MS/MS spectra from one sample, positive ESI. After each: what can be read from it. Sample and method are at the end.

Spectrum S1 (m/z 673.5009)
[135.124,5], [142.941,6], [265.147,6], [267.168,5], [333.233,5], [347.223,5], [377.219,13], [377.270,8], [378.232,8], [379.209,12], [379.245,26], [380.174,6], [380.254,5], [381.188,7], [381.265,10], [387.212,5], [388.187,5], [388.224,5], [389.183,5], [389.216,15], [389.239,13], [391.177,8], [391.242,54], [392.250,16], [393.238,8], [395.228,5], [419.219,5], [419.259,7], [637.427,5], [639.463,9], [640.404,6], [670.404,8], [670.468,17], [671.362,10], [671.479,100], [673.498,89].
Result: Tentative composition C39H70NaO7+. This ion alone may not settle the call. Observed at 9.0 min.

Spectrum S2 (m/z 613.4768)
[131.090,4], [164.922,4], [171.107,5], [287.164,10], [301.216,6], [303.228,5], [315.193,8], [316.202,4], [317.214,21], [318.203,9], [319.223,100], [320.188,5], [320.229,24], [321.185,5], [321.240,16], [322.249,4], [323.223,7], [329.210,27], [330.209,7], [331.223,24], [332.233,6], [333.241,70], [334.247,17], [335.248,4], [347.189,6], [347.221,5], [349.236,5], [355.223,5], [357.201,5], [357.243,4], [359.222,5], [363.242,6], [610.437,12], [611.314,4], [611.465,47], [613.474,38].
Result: Tentative composition C37H66NaO5+. Confidence 0.73. Observed at 9.1 min.
Peaks: 287.164 C18H23O3+; 303.228 C18H32NaO2+; 319.223 C18H32NaO3+; 323.223 C19H31O4+; 331.223 C19H32NaO3+; 355.223 C21H32NaO3+; 357.201 C20H30NaO4+; 359.222 C20H32NaO4+; 613.474 C37H66NaO5+ precursor

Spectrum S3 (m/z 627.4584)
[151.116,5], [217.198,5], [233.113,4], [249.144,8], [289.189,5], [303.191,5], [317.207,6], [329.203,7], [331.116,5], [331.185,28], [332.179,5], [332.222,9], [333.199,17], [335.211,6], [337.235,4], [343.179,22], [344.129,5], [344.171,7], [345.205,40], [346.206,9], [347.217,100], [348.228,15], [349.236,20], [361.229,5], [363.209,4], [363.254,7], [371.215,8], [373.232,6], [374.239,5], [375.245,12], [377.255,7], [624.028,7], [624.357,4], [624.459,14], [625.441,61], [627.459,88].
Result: Tentative composition C37H64NaO6+. This ion alone may not settle the call. Confidence 0.73. Observed at 9.1 min.
Peaks: 233.113 C12H18NaO3+; 249.144 C13H22NaO3+; 303.191 C17H28NaO3+; 317.207 C18H30NaO3+; 331.185 C18H28NaO4+; 347.217 C19H32NaO4+; 363.254 C22H35O4+; 373.232 C21H34NaO4+; 627.459 C37H64NaO6+ precursor

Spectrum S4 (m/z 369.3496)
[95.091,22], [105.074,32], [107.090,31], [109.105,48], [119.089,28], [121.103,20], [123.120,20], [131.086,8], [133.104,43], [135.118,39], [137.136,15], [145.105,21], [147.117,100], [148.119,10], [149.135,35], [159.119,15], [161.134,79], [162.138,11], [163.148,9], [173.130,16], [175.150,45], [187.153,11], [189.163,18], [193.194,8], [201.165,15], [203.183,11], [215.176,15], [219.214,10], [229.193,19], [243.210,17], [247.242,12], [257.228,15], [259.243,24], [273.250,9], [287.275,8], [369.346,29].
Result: The ion is C27H45+. A better scan would help confirm this. Much of the strong signal is not assigned to this ion. Observed at 9.2 min.

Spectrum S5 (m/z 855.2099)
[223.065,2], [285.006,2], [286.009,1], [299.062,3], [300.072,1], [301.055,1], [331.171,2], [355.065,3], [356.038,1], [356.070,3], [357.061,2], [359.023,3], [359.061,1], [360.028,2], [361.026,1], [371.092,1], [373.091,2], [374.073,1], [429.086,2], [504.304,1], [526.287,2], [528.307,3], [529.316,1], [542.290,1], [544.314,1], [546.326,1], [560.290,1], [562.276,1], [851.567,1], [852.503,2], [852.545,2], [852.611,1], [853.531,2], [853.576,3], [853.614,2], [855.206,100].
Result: Tentative composition C42H40NaO18+. A better scan would help confirm this. Confidence 0.74. Observed at 9.2 min.
Peaks: 299.062 C9H15O11+; 855.206 C42H40NaO18+ precursor

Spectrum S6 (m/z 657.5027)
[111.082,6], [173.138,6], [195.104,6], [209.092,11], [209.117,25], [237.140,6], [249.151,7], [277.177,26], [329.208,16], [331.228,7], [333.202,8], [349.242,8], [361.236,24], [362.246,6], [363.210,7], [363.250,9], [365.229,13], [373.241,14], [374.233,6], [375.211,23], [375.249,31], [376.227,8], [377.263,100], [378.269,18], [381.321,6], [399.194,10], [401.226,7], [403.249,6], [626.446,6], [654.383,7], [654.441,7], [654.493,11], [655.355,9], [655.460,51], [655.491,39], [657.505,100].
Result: C39H70NaO6+; most likely C39H70O6 as [M+Na]+. No structure assigned. A better scan would help confirm this. Confidence 0.76. Observed at 9.3 min.
Peaks: 111.082 C7H11O+; 209.117 C12H17O3+; 331.228 C21H31O3+; 333.202 C18H30NaO4+; 375.211 C20H32NaO5+; 377.263 C21H38NaO4+; 401.226 C22H34NaO5+; 403.249 C22H36NaO5+; 657.505 C39H70NaO6+ precursor

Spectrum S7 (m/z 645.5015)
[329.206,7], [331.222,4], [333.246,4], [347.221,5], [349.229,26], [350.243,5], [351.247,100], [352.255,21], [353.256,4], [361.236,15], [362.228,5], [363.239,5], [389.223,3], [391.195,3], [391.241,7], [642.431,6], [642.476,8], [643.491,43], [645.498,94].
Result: Tentative formulas, best first: C35H69N2O8+ (88% of fragment height). Observed at 9.3 min.

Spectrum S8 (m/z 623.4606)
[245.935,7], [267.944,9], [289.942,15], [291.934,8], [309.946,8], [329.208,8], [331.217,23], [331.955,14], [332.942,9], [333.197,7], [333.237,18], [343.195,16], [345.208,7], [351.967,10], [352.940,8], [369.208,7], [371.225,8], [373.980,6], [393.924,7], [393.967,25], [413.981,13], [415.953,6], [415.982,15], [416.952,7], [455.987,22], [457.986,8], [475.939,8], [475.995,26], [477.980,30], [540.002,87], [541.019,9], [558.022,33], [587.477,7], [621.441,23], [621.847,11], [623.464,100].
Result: Tentative composition C38H64NaO5+. This ion alone may not settle the call. Observed at 9.3 min.

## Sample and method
Source given for the study: animalia
Mass spectrometer: maXis
Preparation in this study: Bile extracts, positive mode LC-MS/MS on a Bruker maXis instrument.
Material: bile
Method: positive mode LC-MS/MS, maXis
Data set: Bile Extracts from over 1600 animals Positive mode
